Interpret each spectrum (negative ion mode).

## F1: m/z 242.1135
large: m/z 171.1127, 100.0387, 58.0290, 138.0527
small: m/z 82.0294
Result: Ion formula probably C10H16N3O4-. Observed at 266 s. CE 30.
Assigned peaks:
m/z 58.0290 C2H4NO-
m/z 82.0294 C4H4NO-
m/z 100.0387 C4H6NO2-
m/z 171.1127 C8H15N2O2- loss of C2HNO2

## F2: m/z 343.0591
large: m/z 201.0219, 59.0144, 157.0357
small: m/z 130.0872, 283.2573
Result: Tentative formulas, best first: C13H15N2O7S-, score 0.28. Small ions: 59.0144 C2H3O2-. Observed at 267 s. CE 30.

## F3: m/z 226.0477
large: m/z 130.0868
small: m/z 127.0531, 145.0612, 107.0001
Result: Tentative formulas, best first: C6H13NO6P-, score 0.65. The first would be C6H14NO6P as [M-H]-. Assuming C6H13NO6P-: assigned ions: 130.0868 C6H12NO2-, 127.0531 C3H12O3P-. The spectrum may be mixed. Observed at 266 s. CE 30.

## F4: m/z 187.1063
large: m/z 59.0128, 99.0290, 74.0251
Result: Ion C8H15N2O3-, likely [M-H]- of C8H16N2O3; structure open. Likely class: Carboxylic acids and derivatives. A better scan would help confirm this. The spectrum may be mixed. Observed at 268 s. CE 30.
Ranked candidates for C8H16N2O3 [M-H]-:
34% Gly-Ile, CCC(C)C(NC(=O)CN)C(=O)O
9% Gly-Leu, CC(C)CC(NC(=O)CN)C(=O)O
57% something else
Assigned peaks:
m/z 59.0128 C2H3O2-
m/z 74.0251 C2H4NO2-

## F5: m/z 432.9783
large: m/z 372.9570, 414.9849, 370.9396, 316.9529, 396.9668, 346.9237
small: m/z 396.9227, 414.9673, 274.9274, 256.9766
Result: Mass differences fit C2H4O2 to 372.9570. The spectrum may be mixed. Observed at 276 s. CE 30.

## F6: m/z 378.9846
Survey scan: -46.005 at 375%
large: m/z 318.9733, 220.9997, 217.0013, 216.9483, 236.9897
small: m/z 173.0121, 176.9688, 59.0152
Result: Tentative formulas, best first: C8H13O13P2-, score 0.26. Small ions: 59.0152 C2H3O2-. Observed at 268 s. CE 30.

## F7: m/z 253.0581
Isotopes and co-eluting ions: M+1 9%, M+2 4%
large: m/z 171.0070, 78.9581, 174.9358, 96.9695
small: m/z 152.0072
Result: Tentative formulas, best first: C7H14N2O6P-, score 0.40. Observed at 267 s. CE 30.

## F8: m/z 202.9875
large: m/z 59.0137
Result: Small ions: 59.0137 C2H3O2-. The spectrum may be mixed. Observed at 270 s. CE 30.

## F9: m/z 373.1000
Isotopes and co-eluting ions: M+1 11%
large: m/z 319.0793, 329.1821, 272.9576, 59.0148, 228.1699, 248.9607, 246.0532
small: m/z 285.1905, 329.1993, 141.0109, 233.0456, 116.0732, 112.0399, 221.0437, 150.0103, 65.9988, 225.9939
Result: Small ions: 116.0732 C5H10NO2-, 59.0148 C2H3O2-. Observed at 280 s. CE 30.

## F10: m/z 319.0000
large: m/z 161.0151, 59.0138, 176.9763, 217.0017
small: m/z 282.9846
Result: Tentative formulas, best first: C8H9N4O6P2-, score 0.16. Small ions: 59.0138 C2H3O2-. Observed at 270 s. CE 30.

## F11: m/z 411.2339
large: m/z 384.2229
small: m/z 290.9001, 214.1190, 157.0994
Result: Tentative formulas, best first: C17H35N2O9-, score 0.14. Mass differences fit HCN to 384.2229. Observed at 268 s. CE 30.

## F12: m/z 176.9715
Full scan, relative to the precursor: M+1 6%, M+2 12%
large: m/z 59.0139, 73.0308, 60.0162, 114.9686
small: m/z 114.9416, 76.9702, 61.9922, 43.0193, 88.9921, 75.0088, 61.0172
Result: Unassigned. Observed at 274 s. CE 30.

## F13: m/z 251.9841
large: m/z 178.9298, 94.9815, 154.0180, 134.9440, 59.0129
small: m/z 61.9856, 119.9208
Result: Tentative formulas, best first: C5H7N3O5PS-, score 0.16. Observed at 281 s. CE 30.

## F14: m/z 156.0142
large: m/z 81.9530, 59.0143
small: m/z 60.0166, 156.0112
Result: Ion formula probably C3H8NO4S-. The selected precursor is its M+2 isotope peak. Observed at 280 s. CE 30.

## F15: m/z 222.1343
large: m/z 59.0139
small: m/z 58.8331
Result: Ion formula C9H20NO5-; adduct and structure open. The spectrum may be mixed. Observed at 268 s. CE 30.
Assigned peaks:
m/z 59.0139 C2H3O2-

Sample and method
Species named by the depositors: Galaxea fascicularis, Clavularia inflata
MS platform: ABI Sciex 6600 TripleTOF
Material: whole coral holobiont
Method: HILIC, negative mode
Time: 72 h
Treatment: control (27 °C)
Run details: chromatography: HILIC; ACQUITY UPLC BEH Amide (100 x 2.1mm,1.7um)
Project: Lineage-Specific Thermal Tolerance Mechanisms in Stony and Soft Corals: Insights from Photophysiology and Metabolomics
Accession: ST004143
